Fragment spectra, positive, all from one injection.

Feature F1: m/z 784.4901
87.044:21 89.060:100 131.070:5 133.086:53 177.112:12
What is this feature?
Likely HO-PEG17-OH, OCCOCCOCCOCCOCCOCCOCCOCCOCCOCCOCCOCCOCCOCCOCCOCCOCCO (C34H70O18, [M+NH4]+). Confidence 0.87. tR 3.3 min.
Structure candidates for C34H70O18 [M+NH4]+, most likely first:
- 0.87 HO-PEG17-OH, OCCOCCOCCOCCOCCOCCOCCOCCOCCOCCOCCOCCOCCOCCOCCOCCOCCO
- 0.13 not listed
Peak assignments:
- 177.112 = C8H17O4+ (*CCOCCOCCOCCO)
- 131.070 = C6H11O3+
- 89.060 = C4H9O2+ (*CCOCCO)
- 87.044 = C4H7O2+

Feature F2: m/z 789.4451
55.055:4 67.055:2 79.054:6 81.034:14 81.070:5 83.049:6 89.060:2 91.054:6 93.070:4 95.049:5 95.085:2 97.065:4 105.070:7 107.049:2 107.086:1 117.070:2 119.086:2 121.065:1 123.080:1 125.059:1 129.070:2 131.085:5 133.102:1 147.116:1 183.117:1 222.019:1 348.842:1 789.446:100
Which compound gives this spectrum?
Likely HO-PEG17-OH, OCCOCCOCCOCCOCCOCCOCCOCCOCCOCCOCCOCCOCCOCCOCCOCCOCCO (C34H70O18, [M+Na]+). This ion alone may not settle the call. Confidence 0.73. tR 3.3 min.
Peak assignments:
- 789.446 = precursor
- 183.117 = C14H15+
- 147.116 = C11H15+
- 131.085 = C10H11+
- 129.070 = C10H9+
- 125.059 = C7H9O2+
- 123.080 = C8H11O+
- 121.065 = C8H9O+
- 119.086 = C9H11+
- 117.070 = C9H9+
- 107.086 = C8H11+
- 107.049 = C7H7O+
- 105.070 = C8H9+
- 97.065 = C6H9O+
- 95.085 = C7H11+
- 95.049 = C6H7O+
- 93.070 = C7H9+
- 91.054 = C7H7+
- 89.060 = C4H9O2+ (*CCOCCO)
- 83.049 = C5H7O+
- 81.070 = C6H9+
- 81.034 = C5H5O+
- 79.054 = C6H7+
- 67.055 = C5H7+
- 55.055 = C4H7+

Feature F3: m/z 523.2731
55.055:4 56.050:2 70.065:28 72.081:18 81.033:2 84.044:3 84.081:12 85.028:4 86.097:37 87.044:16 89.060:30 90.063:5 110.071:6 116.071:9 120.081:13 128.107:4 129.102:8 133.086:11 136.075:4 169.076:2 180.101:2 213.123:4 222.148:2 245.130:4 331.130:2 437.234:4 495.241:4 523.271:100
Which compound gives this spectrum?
Precursor loses C2H4 to 495.241. Fragments with one fitting formula: 129.102 C6H13N2O+, 120.081 C8H10N+, 116.071 C5H10NO2+, 110.071 C5H8N3+, 89.060 C4H9O2+, 87.044 C4H7O2+, 86.097 C5H12N+, 85.028 C4H5O2+, 84.081 C5H10N+, 84.044 C4H6NO+, 72.081 C4H10N+, 70.065 C4H8N+, 56.050 C3H6N+, 55.055 C4H7+. Commonly read as 120.081 (phenylalanine immonium), 110.071 (histidine immonium), 89.060 (polyethylene glycol unit), though other structures fit. tR 3.4 min.

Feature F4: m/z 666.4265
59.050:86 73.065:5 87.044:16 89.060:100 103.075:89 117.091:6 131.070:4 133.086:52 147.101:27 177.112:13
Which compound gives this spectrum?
[M+NH4]+ of C29H60O15; best candidate, uncertain: COCCOCCOCCOCCOCCOCCOCCOCCOCCOCCOCCOCCOCCOCCO. Confidence 0.70. tR 3.4 min.
Structure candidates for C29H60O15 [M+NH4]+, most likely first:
- 0.70 COCCOCCOCCOCCOCCOCCOCCOCCOCCOCCOCCOCCOCCOCCO
- 0.30 not listed
Peak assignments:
- 177.112 = C8H17O4+
- 147.101 = C7H15O3+
- 131.070 = C6H11O3+
- 117.091 = C6H13O2+
- 103.075 = C5H11O2+
- 89.060 = C4H9O2+
- 87.044 = C4H7O2+
- 73.065 = C4H9O+
- 59.050 = C3H7O+

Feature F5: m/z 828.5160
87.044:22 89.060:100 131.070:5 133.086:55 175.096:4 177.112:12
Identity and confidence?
Likely OCCOCCOCCOCCOCCOCCOCCOCCOCCOCCOCCOCCOCCOCCOCCOCCOCCOCCO (C36H74O19, [M+NH4]+). Class: Organooxygen compounds. Confidence 0.70. tR 3.4 min.
Structure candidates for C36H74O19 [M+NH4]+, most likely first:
- 0.70 OCCOCCOCCOCCOCCOCCOCCOCCOCCOCCOCCOCCOCCOCCOCCOCCOCCOCCO
- 0.30 not listed
Peak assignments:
- 177.112 = C8H17O4+ (*CCOCCOCCOCCO)
- 131.070 = C6H11O3+
- 89.060 = C4H9O2+ (*CCOCCO)
- 87.044 = C4H7O2+

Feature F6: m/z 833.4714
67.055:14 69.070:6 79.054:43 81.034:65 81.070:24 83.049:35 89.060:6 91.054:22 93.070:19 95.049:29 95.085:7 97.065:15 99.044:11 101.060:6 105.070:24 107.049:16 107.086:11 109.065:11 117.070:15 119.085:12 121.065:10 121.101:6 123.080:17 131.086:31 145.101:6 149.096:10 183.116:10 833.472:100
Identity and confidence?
[M+Na]+ of C36H74O19; best candidate, uncertain: OCCOCCOCCOCCOCCOCCOCCOCCOCCOCCOCCOCCOCCOCCOCCOCCOCCOCCO. This ion alone may not settle the call. Confidence 0.64. tR 3.4 min.
Peak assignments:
- 833.472 = precursor
- 183.116 = C14H15+
- 149.096 = C10H13O+
- 145.101 = C11H13+
- 131.086 = C10H11+
- 123.080 = C8H11O+
- 121.101 = C9H13+
- 121.065 = C8H9O+
- 119.085 = C9H11+
- 117.070 = C9H9+
- 109.065 = C7H9O+
- 107.086 = C8H11+
- 107.049 = C7H7O+
- 105.070 = C8H9+
- 101.060 = C5H9O2+
- 99.044 = C5H7O2+
- 97.065 = C6H9O+
- 95.085 = C7H11+
- 95.049 = C6H7O+
- 93.070 = C7H9+
- 91.054 = C7H7+
- 89.060 = C4H9O2+
- 83.049 = C5H7O+
- 81.070 = C6H9+
- 81.034 = C5H5O+
- 79.054 = C6H7+
- 69.070 = C5H9+
- 67.055 = C5H7+

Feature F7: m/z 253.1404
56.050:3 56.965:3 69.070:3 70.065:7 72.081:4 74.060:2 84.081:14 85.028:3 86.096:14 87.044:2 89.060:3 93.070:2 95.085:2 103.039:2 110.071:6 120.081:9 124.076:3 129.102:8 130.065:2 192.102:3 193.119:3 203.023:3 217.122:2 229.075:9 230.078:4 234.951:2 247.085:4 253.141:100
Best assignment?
Precursor loses C2H4O2 to 193.119. Fragments with one fitting formula: 130.065 C9H8N+, 120.081 C8H10N+, 103.039 C4H7O3+, 95.085 C7H11+, 89.060 C4H9O2+, 87.044 C4H7O2+, 86.096 C5H12N+, 85.028 C4H5O2+, 84.081 C5H10N+, 74.060 C3H8NO+, 72.081 C4H10N+, 70.065 C4H8N+, 69.070 C5H9+, 56.050 C3H6N+. Commonly read as 130.065 (indole methylene), 120.081 (phenylalanine immonium), 89.060 (polyethylene glycol unit), though other structures fit. tR 3.4 min.

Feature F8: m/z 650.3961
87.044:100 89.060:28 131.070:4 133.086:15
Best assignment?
Likely CC(=O)OCCOCCOCCOCCOCCOCCOCCOCCOCCOCCOCCOCCOCCO (C28H56O15, [M+NH4]+). Confidence 0.75. tR 3.4 min.
Structure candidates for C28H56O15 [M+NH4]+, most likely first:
- 0.75 CC(=O)OCCOCCOCCOCCOCCOCCOCCOCCOCCOCCOCCOCCOCCO
- 0.25 not listed
Peak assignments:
- 131.070 = C6H11O3+
- 89.060 = C4H9O2+
- 87.044 = C4H7O2+

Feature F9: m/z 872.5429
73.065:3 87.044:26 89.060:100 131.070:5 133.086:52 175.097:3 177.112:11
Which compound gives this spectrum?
Likely OCCOCCOCCOCCOCCOCCOCCOCCOCCOCCOCCOCCOCCOCCOCCOCCOCCOCCOCCO (C38H78O20, [M+NH4]+). Confidence 0.73. tR 3.4 min.
Structure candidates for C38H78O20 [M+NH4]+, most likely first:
- 0.73 OCCOCCOCCOCCOCCOCCOCCOCCOCCOCCOCCOCCOCCOCCOCCOCCOCCOCCOCCO
- 0.27 not listed
Peak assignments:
- 177.112 = C8H17O4+ (*CCOCCOCCOCCO)
- 131.070 = C6H11O3+
- 89.060 = C4H9O2+ (*CCOCCO)
- 87.044 = C4H7O2+

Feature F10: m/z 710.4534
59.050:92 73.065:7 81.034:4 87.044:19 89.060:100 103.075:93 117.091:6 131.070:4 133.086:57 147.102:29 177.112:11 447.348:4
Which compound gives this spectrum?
[M+NH4]+ of C31H64O16; best candidate, uncertain: COCCOCCOCCOCCOCCOCCOCCOCCOCCOCCOCCOCCOCCOCCOCCO. Class: Organooxygen compounds. Confidence 0.53. tR 3.4 min.
Structure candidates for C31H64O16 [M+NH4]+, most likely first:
- 0.53 COCCOCCOCCOCCOCCOCCOCCOCCOCCOCCOCCOCCOCCOCCOCCO
- 0.47 not listed
Peak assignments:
- 177.112 = C8H17O4+
- 147.102 = C7H15O3+
- 131.070 = C6H11O3+
- 117.091 = C6H13O2+
- 103.075 = C5H11O2+
- 89.060 = C4H9O2+
- 87.044 = C4H7O2+
- 73.065 = C4H9O+
- 59.050 = C3H7O+

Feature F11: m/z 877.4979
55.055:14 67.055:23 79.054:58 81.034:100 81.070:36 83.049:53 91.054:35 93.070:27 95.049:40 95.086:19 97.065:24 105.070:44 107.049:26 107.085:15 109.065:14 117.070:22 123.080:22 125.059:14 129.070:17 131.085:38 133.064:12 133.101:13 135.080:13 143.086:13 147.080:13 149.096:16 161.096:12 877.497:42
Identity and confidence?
[M+Na]+ of C38H78O20; best candidate, uncertain: OCCOCCOCCOCCOCCOCCOCCOCCOCCOCCOCCOCCOCCOCCOCCOCCOCCOCCOCCO. Class: Organooxygen compounds. This ion alone may not settle the call. Confidence 0.68. tR 3.4 min.
Peak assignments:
- 877.497 = precursor
- 161.096 = C11H13O+
- 149.096 = C10H13O+
- 147.080 = C10H11O+
- 143.086 = C11H11+
- 135.080 = C9H11O+
- 133.064 = C9H9O+
- 131.085 = C10H11+
- 129.070 = C10H9+
- 125.059 = C7H9O2+
- 123.080 = C8H11O+
- 117.070 = C9H9+
- 109.065 = C7H9O+
- 107.085 = C8H11+
- 107.049 = C7H7O+
- 105.070 = C8H9+
- 97.065 = C6H9O+
- 95.086 = C7H11+
- 95.049 = C6H7O+
- 93.070 = C7H9+
- 91.054 = C7H7+
- 83.049 = C5H7O+
- 81.070 = C6H9+
- 81.034 = C5H5O+
- 79.054 = C6H7+
- 67.055 = C5H7+
- 55.055 = C4H7+

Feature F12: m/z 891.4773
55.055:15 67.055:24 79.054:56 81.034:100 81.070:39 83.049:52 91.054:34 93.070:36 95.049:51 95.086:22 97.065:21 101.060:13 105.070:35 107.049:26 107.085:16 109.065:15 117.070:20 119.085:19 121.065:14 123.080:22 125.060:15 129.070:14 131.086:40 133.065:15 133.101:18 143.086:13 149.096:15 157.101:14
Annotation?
Fragments with one fitting formula: 157.101 C12H13+, 149.096 C10H13O+, 143.086 C11H11+, 131.086 C10H11+, 129.070 C10H9+, 125.060 C7H9O2+, 119.085 C9H11+, 117.070 C9H9+, 107.085 C8H11+, 105.070 C8H9+, 101.060 C5H9O2+, 95.086 C7H11+, 93.070 C7H9+, 91.054 C7H7+, 81.070 C6H9+, 81.034 C5H5O+, 79.054 C6H7+, 67.055 C5H7+, 55.055 C4H7+. Commonly read as 91.054 (benzyl or tropylium), though other structures fit. tR 3.5 min.

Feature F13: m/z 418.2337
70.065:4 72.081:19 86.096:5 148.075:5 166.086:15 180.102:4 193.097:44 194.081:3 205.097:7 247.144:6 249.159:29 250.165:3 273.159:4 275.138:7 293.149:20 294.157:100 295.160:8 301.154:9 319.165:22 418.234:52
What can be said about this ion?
Candidate ion formulas, none certain: C22H32N3O5+ (score 0.60, explains 96%). If right, neutral C22H31N3O5, [M+H]+. Under C22H32N3O5+: fragments: 319.165 C17H23N2O4+, 301.154 C17H21N2O3+, 293.149 C15H21N2O4+, 275.138 C15H19N2O3+, 273.159 C16H21N2O2+, 249.159 C14H21N2O2+, 247.144 C14H19N2O2+, 205.097 C11H13N2O2+, 193.097 C10H13N2O2+, 180.102 C10H14NO2+, 166.086 C9H12NO2+, 148.075 C9H10NO+, 86.096 C5H12N+, 72.081 C4H10N+, 70.065 C4H8N+. tR 3.5 min.

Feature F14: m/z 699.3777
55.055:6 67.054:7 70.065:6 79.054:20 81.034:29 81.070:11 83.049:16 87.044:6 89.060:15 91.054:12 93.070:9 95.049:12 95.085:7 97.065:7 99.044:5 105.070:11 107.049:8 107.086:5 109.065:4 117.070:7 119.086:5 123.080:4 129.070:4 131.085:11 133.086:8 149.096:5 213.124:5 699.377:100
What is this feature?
Fragments with one fitting formula: 131.085 C10H11+, 129.070 C10H9+, 119.086 C9H11+, 117.070 C9H9+, 107.086 C8H11+, 105.070 C8H9+, 95.085 C7H11+, 93.070 C7H9+, 91.054 C7H7+, 89.060 C4H9O2+, 87.044 C4H7O2+, 81.070 C6H9+, 79.054 C6H7+, 70.065 C4H8N+, 67.054 C5H7+, 55.055 C4H7+. Commonly read as 91.054 (benzyl or tropylium), 89.060 (polyethylene glycol unit), 70.065 (proline immonium), though other structures fit. tR 3.5 min.

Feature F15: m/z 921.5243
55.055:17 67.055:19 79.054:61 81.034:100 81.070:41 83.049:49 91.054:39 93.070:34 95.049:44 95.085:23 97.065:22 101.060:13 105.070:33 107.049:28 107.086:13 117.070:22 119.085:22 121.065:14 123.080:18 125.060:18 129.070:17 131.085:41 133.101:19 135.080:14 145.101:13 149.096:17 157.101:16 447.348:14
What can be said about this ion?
[M+Na]+ of C40H82O21; best candidate, uncertain: OCCOCCOCCOCCOCCOCCOCCOCCOCCOCCOCCOCCOCCOCCOCCOCCOCCOCCOCCOCCO. This scan alone may not settle the call. Confidence 0.60. tR 3.5 min.
Structure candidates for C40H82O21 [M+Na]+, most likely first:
- 0.60 OCCOCCOCCOCCOCCOCCOCCOCCOCCOCCOCCOCCOCCOCCOCCOCCOCCOCCOCCOCCO
- 0.40 not listed
Peak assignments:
- 447.348 = C28H47O4+
- 157.101 = C12H13+
- 149.096 = C10H13O+
- 145.101 = C11H13+
- 135.080 = C9H11O+
- 131.085 = C10H11+
- 129.070 = C10H9+
- 125.060 = C7H9O2+
- 123.080 = C8H11O+
- 121.065 = C8H9O+
- 119.085 = C9H11+
- 117.070 = C9H9+
- 107.086 = C8H11+
- 107.049 = C7H7O+
- 105.070 = C8H9+
- 101.060 = C5H9O2+
- 97.065 = C6H9O+
- 95.085 = C7H11+
- 95.049 = C6H7O+
- 93.070 = C7H9+
- 91.054 = C7H7+
- 83.049 = C5H7O+
- 81.070 = C6H9+
- 81.034 = C5H5O+
- 79.054 = C6H7+
- 67.055 = C5H7+
- 55.055 = C4H7+

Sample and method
Organism or sample type: Homo sapiens
MS platform: Q Exactive
Study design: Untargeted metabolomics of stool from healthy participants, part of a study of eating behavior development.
Run details: extract: ethanol-water (9:1); material: stool; clinical group: healthy; method: C18 RP-UHPLC, Q Exactive, positive mode
Project: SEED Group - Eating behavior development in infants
Keywords: Metabolomics
Accession: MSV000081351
